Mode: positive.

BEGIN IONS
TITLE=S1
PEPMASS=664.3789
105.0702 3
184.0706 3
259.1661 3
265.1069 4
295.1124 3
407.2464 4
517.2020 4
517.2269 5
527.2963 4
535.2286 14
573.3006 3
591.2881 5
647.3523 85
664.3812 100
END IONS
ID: Neutral losses: NH3 to 647.3523. Formula candidates: C34H54N3O10+ (89% of fragment height). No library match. tR 2.1 min.

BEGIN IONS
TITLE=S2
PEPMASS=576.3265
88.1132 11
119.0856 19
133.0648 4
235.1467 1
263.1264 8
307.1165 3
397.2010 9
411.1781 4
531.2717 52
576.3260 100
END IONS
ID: Neutral losses: C2H7N to 531.2717. Low-mass fragments fit 119.0856 C9H11+, 88.1132 C5H14N+. Formula candidates: C28H51NO9P+ (93% of fragment height). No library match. tR 2.2 min.

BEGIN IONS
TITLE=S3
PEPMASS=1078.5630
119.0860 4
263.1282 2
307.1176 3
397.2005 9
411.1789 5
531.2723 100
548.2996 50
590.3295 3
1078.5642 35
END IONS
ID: Ion formula probably C66H80NO12+. This ion alone may not settle the call. Much of the strong signal is not assigned to this ion. tR 2.2 min.

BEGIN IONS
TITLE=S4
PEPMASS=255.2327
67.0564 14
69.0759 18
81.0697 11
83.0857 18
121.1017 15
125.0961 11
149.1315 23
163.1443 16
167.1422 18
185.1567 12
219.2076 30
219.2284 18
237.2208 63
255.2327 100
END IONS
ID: Ion formula probably C16H31O2+. This scan alone may not settle the call. tR 2.2 min.

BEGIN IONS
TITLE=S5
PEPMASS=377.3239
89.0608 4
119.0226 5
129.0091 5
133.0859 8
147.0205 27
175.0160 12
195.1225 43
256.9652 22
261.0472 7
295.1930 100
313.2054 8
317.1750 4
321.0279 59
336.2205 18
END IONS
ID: Ion formula probably C21H45O5+. This scan alone may not settle the call. tR 2.2 min.

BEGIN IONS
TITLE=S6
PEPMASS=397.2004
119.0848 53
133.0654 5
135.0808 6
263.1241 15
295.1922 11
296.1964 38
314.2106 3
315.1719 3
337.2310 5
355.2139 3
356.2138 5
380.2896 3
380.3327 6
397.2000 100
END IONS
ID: Ion formula probably C24H29O5+. tR 2.2 min.

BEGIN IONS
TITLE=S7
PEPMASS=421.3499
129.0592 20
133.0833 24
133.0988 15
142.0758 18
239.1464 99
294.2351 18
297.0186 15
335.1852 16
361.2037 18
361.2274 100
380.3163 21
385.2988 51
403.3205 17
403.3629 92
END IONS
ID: Ion formula C23H49O6+; adduct and structure open. This scan alone may not settle the call. tR 2.2 min.

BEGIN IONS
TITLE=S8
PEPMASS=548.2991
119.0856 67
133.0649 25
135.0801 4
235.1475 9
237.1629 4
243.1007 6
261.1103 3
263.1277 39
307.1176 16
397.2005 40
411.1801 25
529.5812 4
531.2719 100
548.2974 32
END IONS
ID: Ion C33H42NO6+, likely [M+NH4]+ of C33H38O6; structure open. Estimated probability 0.89. tR 2.2 min.
Peak formulas, by exact mass: 548.2974 = C33H42NO6+ (precursor); 531.2719 = C33H39O6+; 411.1801 = C24H27O6+; 397.2005 = C24H29O5+; 307.1176 = C16H19O6+; 263.1277 = C15H19O4+; 243.1007 = C15H15O3+; 235.1475 = C18H19+; 133.0649 = C9H9O+; 119.0856 = C9H11+

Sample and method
Sample origin: Homo sapiens
Method: positive mode QTOF
Material: serum
Clinical group: fatty liver disease (NAFLD)
Time: baseline
Treatment: subcutaneous leptin
Data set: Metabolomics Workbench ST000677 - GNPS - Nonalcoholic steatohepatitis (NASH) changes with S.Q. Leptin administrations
